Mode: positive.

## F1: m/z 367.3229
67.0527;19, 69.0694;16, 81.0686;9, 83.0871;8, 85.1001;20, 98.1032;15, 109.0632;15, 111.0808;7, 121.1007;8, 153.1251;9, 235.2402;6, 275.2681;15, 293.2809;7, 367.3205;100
Tentative composition C23H43O3+. Possibly formed in the source. Observed at 429 s.

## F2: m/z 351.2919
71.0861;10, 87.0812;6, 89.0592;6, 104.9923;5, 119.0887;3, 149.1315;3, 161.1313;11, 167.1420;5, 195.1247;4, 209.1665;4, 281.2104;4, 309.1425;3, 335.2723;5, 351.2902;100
Tentative composition C22H39O3+. (p = 0.76). Observed at 292 s.
Peaks: m/z 71.0861 C5H11+; m/z 87.0812 C5H11O+; m/z 149.1315 C11H17+; m/z 161.1313 C12H17+; m/z 167.1420 C11H19O+; m/z 281.2104 C17H29O3+ loss of C5H10; m/z 351.2902 precursor

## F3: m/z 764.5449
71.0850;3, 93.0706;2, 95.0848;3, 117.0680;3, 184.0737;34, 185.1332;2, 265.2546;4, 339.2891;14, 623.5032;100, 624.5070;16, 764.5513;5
Tentatively the lipid PS 34:0 (C40H78NO10P, [M+H]+). (p = 0.51). Observed at 367 s.
Peaks: m/z 184.0737 C5H15NO4P+; m/z 339.2891 C21H39O3+; m/z 623.5032 C37H70NO4P+•

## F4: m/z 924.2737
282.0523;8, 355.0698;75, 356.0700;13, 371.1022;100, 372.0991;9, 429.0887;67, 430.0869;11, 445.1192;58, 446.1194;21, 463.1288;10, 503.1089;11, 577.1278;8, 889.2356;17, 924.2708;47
Reads as siloxane background ion. (p = 0.95). Observed at 356 s.

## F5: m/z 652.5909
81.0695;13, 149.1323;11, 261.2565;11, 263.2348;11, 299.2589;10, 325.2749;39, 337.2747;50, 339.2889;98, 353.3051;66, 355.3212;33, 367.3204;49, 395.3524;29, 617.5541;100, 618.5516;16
Composition C40H78NO5+; not identified further. (p = 1.00). Observed at 427 s.
Peaks: m/z 81.0695 C6H9+; m/z 149.1323 C11H17+; m/z 261.2565 C19H33+; m/z 325.2749 C23H35N+•; m/z 337.2747 C24H35N+•; m/z 339.2889 C21H39O3+; m/z 353.3051 C22H41O3+; m/z 355.3212 C22H43O3+; m/z 367.3204 C23H43O3+; m/z 395.3524 C25H47O3+

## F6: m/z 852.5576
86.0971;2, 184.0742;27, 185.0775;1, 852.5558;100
Tentative composition C50H79NO8P+. This scan alone may not settle the call. Observed at 338 s.

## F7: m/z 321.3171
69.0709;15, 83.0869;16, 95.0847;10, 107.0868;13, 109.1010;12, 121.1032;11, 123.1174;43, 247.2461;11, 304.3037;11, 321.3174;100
Low-mass fragments fit 109.1010 C8H13+, 95.0847 C7H11+. Formula: undetermined. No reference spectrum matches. Observed at 319 s.

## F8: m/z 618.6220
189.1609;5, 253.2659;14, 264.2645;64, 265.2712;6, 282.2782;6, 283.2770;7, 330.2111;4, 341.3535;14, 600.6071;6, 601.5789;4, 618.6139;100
Tentative composition C41H80NO2+. Observed at 438 s.

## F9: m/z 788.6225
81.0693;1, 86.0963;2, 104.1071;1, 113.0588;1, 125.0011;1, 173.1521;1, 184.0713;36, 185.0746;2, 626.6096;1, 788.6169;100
Composition C44H87NO8P+; not identified further. This scan alone may not settle the call. Observed at 416 s.

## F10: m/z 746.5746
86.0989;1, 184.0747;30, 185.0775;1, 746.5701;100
Likely formula C41H80NO8P ([M+H]+, ion C41H81NO8P+). Class: Glycerophospholipids. (p = 0.94). Observed at 386 s.
Peaks: m/z 184.0747 C12H10NO+; m/z 746.5701 precursor

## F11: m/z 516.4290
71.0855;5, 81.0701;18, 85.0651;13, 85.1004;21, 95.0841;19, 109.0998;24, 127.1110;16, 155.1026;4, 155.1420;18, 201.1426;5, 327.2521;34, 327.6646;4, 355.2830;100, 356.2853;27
Likely formula C29H54O6 ([M+NH4]+, ion C29H58NO6+). Class: Glycerolipids. (p = 0.90). Observed at 354 s.
Peaks: m/z 71.0855 C5H11+; m/z 81.0701 C6H9+; m/z 85.0651 C5H9O+; m/z 85.1004 C6H13+; m/z 127.1110 C8H15O+; m/z 155.1420 C10H19O+; m/z 327.2521 C19H35O4+; m/z 355.2830 C21H39O4+

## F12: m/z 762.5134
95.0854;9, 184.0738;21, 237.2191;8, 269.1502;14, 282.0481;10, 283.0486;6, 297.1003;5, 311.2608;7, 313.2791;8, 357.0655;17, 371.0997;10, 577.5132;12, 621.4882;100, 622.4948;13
Tentative composition C43H73NO8P+. Class: Glycerophospholipids. (p = 0.88). Observed at 361 s.
Peaks: m/z 95.0854 C7H11+; m/z 184.0738 C5H15NO4P+; m/z 269.1502 C11H26O5P+; m/z 621.4882 C41H65O4+; m/z 622.4948 C37H69NO4P+

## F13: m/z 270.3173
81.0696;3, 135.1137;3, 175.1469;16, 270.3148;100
Tentative composition C18H40N+. Observed at 270 s.

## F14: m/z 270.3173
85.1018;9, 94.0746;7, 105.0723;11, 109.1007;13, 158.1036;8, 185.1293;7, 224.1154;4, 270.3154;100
Composition C18H40N+; not identified further. Observed at 304 s.

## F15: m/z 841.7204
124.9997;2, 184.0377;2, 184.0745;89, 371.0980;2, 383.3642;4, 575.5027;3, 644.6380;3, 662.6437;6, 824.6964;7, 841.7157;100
Probably SM 44:2;O2, C49H97N2O6P, as [M+H]+. (p = 0.85). Observed at 435 s.
Peaks: m/z 184.0745 C12H10NO+; m/z 662.6437 C43H84NO3+; m/z 841.7157 precursor

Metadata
Acquired on: 6560 Q-TOF LC/MS
Study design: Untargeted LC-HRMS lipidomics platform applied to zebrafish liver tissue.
Run type: pooled QC
Title: Lipidomics of zebrafish liver tissues
MassIVE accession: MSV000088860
